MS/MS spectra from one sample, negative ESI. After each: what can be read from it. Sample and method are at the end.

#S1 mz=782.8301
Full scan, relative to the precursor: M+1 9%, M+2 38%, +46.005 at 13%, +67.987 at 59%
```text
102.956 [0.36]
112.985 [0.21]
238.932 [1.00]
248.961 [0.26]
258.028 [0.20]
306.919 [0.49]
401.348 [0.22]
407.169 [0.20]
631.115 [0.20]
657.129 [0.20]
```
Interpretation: Probably not a sample metabolite as such: salt cluster ion, C11H11O22ClNa11-. A better scan would help confirm this. (p = 0.90). Retention time: 400 s. Collision energy 30.

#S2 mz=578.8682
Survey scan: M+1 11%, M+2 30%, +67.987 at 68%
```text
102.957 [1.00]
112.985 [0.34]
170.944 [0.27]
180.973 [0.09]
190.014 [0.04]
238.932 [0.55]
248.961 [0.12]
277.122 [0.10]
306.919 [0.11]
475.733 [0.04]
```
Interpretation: Likely inorganic or metal-containing ion. (p = 0.80). Retention time: 401 s. Collision energy 30.

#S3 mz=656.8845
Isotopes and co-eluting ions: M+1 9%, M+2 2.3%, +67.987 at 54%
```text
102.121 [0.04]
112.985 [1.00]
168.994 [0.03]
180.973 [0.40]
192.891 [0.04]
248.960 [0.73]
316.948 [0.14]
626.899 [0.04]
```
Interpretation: Likely inorganic or metal-containing ion. (p = 0.80). Retention time: 401 s. Collision energy 30.

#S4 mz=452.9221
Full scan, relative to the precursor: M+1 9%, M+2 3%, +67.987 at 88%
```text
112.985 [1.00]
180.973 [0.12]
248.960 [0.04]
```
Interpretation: Probably not a sample metabolite as such: salt cluster ion, C7H7O14Na6-. (p = 0.96). Retention time: 402 s. Collision energy 30.

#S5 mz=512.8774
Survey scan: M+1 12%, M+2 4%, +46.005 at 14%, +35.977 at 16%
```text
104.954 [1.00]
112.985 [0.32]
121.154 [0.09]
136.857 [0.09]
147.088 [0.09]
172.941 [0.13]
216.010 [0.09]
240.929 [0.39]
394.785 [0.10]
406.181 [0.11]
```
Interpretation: Likely inorganic or metal-containing ion. (p = 0.80). Retention time: 399 s. Collision energy 30.

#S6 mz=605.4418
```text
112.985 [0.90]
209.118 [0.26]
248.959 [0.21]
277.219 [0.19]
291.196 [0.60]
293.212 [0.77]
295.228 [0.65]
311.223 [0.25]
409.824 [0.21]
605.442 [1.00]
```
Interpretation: Ion formula probably C36H61O7-. A better scan would help confirm this. (p = 0.77) The spectrum may be mixed. Retention time: 399 s. Collision energy 30.
Peak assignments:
  209.118 C12H17O3-
  277.219 C18H29O2-
  291.196 C18H27O3-
  293.212 C18H29O3-
  295.228 C18H31O3-
  311.223 C18H31O4-
  605.442 C36H61O7- precursor

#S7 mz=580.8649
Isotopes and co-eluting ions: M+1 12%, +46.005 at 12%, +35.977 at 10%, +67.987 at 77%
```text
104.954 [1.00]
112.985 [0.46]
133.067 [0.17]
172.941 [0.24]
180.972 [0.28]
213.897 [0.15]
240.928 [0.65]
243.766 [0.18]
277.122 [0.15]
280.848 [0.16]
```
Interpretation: Likely inorganic or metal-containing ion. (p = 0.80). Retention time: 402 s. Collision energy 30.

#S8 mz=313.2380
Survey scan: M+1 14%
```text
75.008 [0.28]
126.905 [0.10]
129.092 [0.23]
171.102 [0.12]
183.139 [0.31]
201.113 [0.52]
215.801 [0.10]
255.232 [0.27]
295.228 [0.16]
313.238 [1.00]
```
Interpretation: Likely the lipid FA 18:1;O2 (C18H34O4, [M-H]-). (p = 0.76). Retention time: 399 s. Collision energy 30.
Peak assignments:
  75.008 C2H3O3-
  129.092 C7H13O2- loss of C11H20O2
  171.102 C9H15O3- loss of C9H18O
  183.139 C11H19O2- loss of C7H14O2
  201.113 C10H17O4- loss of C8H16
  255.232 C16H31O2- loss of C2H2O2
  295.228 C18H31O3- loss of H2O
  313.238 C18H33O4- precursor

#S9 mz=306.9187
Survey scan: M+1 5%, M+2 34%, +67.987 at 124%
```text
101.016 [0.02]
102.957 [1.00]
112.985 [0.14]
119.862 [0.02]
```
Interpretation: Likely inorganic or metal-containing ion. (p = 0.65). Retention time: 402 s. Collision energy 30.

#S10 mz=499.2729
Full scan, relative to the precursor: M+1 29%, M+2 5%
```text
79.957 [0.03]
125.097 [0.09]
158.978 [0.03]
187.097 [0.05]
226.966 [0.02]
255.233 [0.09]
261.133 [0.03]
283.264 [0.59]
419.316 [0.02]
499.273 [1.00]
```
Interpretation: Ion formula probably C26H43O7S-. (p = 0.51). Retention time: 404 s. Collision energy 30.
Peak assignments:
  125.097 C8H13O-
  187.097 C9H15O4-
  255.233 C16H31O2-
  283.264 C18H35O2-
  499.273 C26H43O7S- precursor

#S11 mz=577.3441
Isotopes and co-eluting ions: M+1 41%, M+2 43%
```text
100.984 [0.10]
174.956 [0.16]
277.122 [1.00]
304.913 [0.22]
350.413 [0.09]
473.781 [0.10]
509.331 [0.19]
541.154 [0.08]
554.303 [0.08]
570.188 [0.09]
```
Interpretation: Ion formula probably C29H54ClN2O5S-. Another ion of the same compound would help confirm this. (p = 0.65). Retention time: 402 s. Collision energy 30.
Peak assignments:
  174.956 C4ClN2O4-

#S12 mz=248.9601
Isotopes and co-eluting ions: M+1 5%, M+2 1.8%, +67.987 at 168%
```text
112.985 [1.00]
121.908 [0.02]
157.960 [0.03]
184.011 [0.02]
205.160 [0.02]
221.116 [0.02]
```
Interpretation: Likely inorganic or metal-containing ion. (p = 0.65). Retention time: 399 s. Collision energy 30.

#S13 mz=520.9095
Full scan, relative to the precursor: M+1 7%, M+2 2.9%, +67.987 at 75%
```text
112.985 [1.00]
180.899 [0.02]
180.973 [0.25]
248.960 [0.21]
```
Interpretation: Likely inorganic or metal-containing ion. (p = 0.80). Retention time: 401 s. Collision energy 30.

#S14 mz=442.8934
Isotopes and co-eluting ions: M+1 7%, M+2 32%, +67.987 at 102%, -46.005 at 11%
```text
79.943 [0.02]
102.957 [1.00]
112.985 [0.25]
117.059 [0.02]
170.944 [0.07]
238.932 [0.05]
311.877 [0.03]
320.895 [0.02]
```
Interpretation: Likely inorganic or metal-containing ion. (p = 0.80). Retention time: 405 s. Collision energy 30.

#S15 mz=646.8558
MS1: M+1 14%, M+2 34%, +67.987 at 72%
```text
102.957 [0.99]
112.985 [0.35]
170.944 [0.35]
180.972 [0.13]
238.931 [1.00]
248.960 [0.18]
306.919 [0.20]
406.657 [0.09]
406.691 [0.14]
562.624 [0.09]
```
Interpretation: Likely inorganic or metal-containing ion. (p = 0.80). Retention time: 402 s. Collision energy 30.

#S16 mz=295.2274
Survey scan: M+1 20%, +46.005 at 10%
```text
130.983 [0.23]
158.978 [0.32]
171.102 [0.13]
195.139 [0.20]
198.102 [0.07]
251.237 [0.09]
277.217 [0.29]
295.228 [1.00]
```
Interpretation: The ion is C18H31O3-. Likely class: Fatty Acyls. (p = 0.98). Retention time: 403 s. Collision energy 30.
Peak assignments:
  171.102 C9H15O3- loss of C9H16
  195.139 C12H19O2- loss of C6H12O
  251.237 C17H31O- loss of CO2
  277.217 C18H29O2- loss of H2O
  295.228 C18H31O3- precursor

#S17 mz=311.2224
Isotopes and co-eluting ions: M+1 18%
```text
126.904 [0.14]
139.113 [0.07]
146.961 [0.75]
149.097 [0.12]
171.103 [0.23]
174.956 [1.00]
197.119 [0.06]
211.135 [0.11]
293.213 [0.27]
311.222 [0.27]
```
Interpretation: Ion formula probably C18H31O4-. Much of the strong signal is not assigned to this ion. Retention time: 405 s. Collision energy 30.

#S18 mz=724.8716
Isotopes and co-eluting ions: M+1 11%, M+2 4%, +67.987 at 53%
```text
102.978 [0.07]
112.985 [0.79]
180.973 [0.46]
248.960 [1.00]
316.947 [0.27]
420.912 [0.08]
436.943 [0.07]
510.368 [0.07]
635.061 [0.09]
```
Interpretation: Probably not a sample metabolite as such: salt cluster ion, C11H7O18F6Na8-. (p = 0.87). Retention time: 403 s. Collision energy 30.

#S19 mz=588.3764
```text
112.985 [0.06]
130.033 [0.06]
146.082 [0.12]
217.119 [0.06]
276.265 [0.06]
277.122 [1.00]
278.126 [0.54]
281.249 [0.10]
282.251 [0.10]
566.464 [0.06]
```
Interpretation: Ion formula probably C30H55N2O7S-. The selected precursor is its M+1 isotope peak. (p = 0.76) The spectrum may be mixed. Retention time: 403 s. Collision energy 30.

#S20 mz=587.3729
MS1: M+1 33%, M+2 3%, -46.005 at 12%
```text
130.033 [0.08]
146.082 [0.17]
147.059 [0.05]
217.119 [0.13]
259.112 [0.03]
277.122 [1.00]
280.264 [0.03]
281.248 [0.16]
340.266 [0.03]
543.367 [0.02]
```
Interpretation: Ion formula probably C30H55N2O7S-. (p = 0.78). Retention time: 401 s. Collision energy 30.
Peak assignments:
  130.033 C5H8NOS-
  146.082 C6H12NO3-
  147.059 C5H11N2OS-
  217.119 C9H17N2O4-
  281.248 C18H33O2-

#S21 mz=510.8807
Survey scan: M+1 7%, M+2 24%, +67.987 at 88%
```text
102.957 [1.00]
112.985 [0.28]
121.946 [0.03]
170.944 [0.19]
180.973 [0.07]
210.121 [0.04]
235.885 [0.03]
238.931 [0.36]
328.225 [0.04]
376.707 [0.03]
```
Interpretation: Likely inorganic or metal-containing ion. (p = 0.80). Retention time: 399 s. Collision energy 30.

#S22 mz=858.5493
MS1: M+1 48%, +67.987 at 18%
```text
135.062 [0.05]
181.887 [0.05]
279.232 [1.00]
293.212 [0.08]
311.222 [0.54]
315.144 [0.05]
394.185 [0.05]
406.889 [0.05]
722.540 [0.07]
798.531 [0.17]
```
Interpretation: A weak lead: PC 36:4;O2, C44H80NO10P, [M+HCOO]-. (p = 0.84). Retention time: 401 s. Collision energy 30.
Peak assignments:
  279.232 C18H31O2-
  293.212 C18H29O3-
  311.222 C18H31O4-
  315.144 C15H23O7-
  798.531 C43H77NO10P- loss of C2H4O2

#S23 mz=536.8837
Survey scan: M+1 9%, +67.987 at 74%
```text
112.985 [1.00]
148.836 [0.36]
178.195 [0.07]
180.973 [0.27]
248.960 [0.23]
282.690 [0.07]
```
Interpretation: Likely inorganic or metal-containing ion. (p = 0.80). Retention time: 405 s. Collision energy 30.

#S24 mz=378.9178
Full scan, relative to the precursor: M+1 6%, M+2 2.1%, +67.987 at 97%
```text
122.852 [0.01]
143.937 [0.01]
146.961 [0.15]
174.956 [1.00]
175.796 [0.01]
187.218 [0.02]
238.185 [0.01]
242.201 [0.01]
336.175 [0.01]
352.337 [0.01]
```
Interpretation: Likely inorganic or metal-containing ion. (p = 0.65). Retention time: 402 s. Collision energy 30.

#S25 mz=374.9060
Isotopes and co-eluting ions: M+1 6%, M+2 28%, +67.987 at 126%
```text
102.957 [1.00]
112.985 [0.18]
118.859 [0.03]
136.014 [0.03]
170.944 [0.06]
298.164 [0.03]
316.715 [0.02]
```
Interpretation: Probably not a sample metabolite as such: salt cluster ion, C5H5O10ClNa5-. (p = 0.97). Retention time: 403 s. Collision energy 30.

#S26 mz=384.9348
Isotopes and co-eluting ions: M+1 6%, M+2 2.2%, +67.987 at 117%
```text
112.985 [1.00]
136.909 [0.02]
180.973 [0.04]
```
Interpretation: Probably not a sample metabolite as such: salt cluster ion, C6O6F9Na2-. (p = 0.96). Retention time: 406 s. Collision energy 30.

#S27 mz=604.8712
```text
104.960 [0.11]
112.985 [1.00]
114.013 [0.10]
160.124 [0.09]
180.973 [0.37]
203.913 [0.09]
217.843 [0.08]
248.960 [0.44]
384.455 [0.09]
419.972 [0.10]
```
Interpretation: Likely inorganic or metal-containing ion. (p = 0.80) The spectrum may be mixed. Retention time: 400 s. Collision energy 30.

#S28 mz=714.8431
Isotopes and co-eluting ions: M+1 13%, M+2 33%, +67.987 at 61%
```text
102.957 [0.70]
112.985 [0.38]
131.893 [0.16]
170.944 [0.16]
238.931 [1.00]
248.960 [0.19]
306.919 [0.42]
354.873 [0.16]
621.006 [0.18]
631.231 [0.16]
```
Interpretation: Probably not a sample metabolite as such: salt cluster ion, C10H10O20ClNa10-. (p = 0.77). Retention time: 405 s. Collision energy 30.

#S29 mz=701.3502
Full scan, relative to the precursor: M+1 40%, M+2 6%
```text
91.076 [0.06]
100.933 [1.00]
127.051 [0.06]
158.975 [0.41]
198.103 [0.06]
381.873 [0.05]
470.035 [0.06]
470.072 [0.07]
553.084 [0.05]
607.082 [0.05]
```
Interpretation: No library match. Formula: undetermined. Retention time: 403 s. Collision energy 30.

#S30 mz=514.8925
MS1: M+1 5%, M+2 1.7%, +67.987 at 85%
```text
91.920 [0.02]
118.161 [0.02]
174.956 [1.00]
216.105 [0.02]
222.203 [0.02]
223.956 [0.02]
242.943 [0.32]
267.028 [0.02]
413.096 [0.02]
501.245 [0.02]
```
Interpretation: Likely inorganic or metal-containing ion. A better scan would help confirm this. (p = 0.77). Retention time: 401 s. Collision energy 30.

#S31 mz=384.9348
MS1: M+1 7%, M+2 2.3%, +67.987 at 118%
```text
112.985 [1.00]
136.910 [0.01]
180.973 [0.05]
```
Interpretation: Probably not a sample metabolite as such: salt cluster ion, C6O6F9Na2-. (p = 0.96). Retention time: 400 s. Collision energy 30.

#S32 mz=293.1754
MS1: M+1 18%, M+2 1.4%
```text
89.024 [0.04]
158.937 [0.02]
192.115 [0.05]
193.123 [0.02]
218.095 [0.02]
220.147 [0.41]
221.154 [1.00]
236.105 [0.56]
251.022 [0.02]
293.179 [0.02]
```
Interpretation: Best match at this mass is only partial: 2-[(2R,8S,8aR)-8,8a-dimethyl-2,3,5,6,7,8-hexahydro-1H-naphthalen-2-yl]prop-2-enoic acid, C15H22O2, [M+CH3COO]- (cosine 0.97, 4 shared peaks). Tentative formulas, best first: C17H25O4- (92% of fragment height). Assuming C17H25O4-: peaks explained: 221.154 C14H21O2-, 89.024 C3H5O3-. Retention time: 404 s. Collision energy 30.

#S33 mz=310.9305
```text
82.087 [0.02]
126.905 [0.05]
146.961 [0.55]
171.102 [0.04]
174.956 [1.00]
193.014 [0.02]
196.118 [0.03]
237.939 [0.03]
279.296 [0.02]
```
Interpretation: Likely inorganic or metal-containing ion. A better scan would help confirm this. (p = 0.78) The spectrum may be mixed. Retention time: 403 s. Collision energy 30.

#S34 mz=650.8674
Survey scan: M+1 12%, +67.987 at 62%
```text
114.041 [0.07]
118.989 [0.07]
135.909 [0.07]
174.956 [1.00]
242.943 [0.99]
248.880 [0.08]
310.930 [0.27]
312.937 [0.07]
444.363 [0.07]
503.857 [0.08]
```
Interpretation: Likely inorganic or metal-containing ion. A better scan would help confirm this. (p = 0.78). Retention time: 403 s. Collision energy 30.

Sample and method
Species: Helicoverpa armigera
MS platform: Thermo Fusion Tribrid Orbitrap
Run details: time: early response (0.5-6 h); material: whole larvae; treatment: artificial diet (control); medium: artificial diet; method: negative mode; sample source: Early
Project: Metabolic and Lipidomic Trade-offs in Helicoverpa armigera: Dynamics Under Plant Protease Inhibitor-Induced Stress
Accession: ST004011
